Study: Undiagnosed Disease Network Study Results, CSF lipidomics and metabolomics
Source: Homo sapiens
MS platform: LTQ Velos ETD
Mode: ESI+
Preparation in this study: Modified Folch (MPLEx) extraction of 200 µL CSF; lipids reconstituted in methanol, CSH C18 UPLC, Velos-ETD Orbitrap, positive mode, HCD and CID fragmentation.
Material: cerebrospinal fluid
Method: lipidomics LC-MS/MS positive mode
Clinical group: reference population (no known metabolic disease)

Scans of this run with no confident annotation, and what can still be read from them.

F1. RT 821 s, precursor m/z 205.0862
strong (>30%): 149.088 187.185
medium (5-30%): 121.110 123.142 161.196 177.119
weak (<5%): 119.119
Composition C12H13O3+; not identified further. A better scan would help confirm this. Some main peaks are unassigned, so the spectrum may be mixed.

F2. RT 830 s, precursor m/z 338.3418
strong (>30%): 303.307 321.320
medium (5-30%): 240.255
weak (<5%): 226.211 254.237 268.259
Composition C22H44NO+; not identified further. A better scan would help confirm this.

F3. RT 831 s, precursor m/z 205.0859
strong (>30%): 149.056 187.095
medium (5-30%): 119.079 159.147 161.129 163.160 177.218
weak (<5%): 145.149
Composition C12H13O3+; not identified further. A better scan would help confirm this. Some main peaks are unassigned, so the spectrum may be mixed.

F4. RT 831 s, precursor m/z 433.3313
strong (>30%): 98.984 149.024 [C8H5O3+]
medium (5-30%): 167.034 [C8H7O4+]
weak (<5%): 208.953 210.950
Ion formula probably C27H45O4+.
Candidates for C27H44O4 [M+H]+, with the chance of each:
  2-O-decyl 1-O-nonyl benzene-1,2-dicarboxylate, CCCCCCCCCCOC(=O)c1ccccc1C(=O)OCCCCCCCCC 0.16
  none of these 0.84

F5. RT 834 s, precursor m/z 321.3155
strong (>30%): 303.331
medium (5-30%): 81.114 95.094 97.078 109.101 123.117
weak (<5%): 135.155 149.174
Composition C22H41O+; not identified further. A better scan would help confirm this. Some main peaks are unassigned, so the spectrum may be mixed.

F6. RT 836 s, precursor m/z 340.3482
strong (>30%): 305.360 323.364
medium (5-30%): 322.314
Ion formula probably C22H44NO+. What was isolated is the M+2 isotope of that ion.

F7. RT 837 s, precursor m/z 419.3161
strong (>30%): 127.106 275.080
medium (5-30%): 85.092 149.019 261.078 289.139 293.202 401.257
Ion formula probably C26H43O4+. A better scan would help confirm this. Some main peaks are unassigned, so the spectrum may be mixed.

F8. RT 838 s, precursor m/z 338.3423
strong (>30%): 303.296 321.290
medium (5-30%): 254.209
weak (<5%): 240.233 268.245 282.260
Ion formula probably C22H44NO+. A better scan would help confirm this. Some main peaks are unassigned, so the spectrum may be mixed.
